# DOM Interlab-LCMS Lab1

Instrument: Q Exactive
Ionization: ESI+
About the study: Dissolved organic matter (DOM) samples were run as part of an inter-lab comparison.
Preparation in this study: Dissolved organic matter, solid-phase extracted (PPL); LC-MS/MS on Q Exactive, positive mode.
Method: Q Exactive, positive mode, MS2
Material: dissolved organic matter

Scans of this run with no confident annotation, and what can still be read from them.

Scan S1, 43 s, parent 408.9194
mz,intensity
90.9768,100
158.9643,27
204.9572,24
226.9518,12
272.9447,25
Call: Reads as inorganic or metal-containing ion. Estimated probability 0.80.

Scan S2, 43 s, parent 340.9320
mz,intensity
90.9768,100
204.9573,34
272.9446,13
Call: Reads as inorganic or metal-containing ion. Estimated probability 0.80.

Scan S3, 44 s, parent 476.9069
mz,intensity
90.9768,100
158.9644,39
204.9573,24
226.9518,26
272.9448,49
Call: Reads as inorganic or metal-containing ion. Estimated probability 0.80.

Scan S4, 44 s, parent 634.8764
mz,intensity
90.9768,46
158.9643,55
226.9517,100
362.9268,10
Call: Reads as inorganic or metal-containing ion. Estimated probability 0.80.

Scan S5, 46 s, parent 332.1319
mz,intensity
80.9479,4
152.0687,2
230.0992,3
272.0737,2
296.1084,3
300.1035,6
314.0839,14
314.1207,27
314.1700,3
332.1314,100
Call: Mass differences fit H2O to 314.1207. Ion C12H23NNaO8+, likely [M+Na]+ of C12H23NO8; structure open. Another ion of the same compound would help confirm this. Estimated probability 0.87.

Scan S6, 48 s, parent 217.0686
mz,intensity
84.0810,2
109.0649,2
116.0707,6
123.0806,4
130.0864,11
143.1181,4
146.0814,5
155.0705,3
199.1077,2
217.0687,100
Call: Unassigned.

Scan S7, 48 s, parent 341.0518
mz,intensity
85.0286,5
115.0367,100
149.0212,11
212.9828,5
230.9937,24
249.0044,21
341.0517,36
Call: Tentatively O=S(=O)(O)CC1OC(OCC(O)CO)C(O)C(O)C1O or a related isomer (C9H18O10S, [M+Na]+). Estimated probability 0.70.
Structure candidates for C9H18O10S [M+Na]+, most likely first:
  O=S(=O)(O)CC1OC(OCC(O)CO)C(O)C(O)C1O, p=0.70
  O=S(=O)(O)CC1OC(OC(CO)CO)C(O)C(O)C1O, p=0.13
  other, p=0.17

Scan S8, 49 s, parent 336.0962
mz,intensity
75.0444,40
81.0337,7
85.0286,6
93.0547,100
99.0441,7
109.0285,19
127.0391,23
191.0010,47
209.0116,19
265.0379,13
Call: Tentatively O=S(=O)(O)CC1OC(OCC(O)CO)C(O)C(O)C1O or a related isomer (C9H18O10S, [M+NH4]+). Estimated probability 0.68.
Structure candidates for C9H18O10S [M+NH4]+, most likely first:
  O=S(=O)(O)CC1OC(OCC(O)CO)C(O)C(O)C1O, p=0.68
  O=S(=O)(O)CC1OC(OC(CO)CO)C(O)C(O)C1O, p=0.09
  other, p=0.23
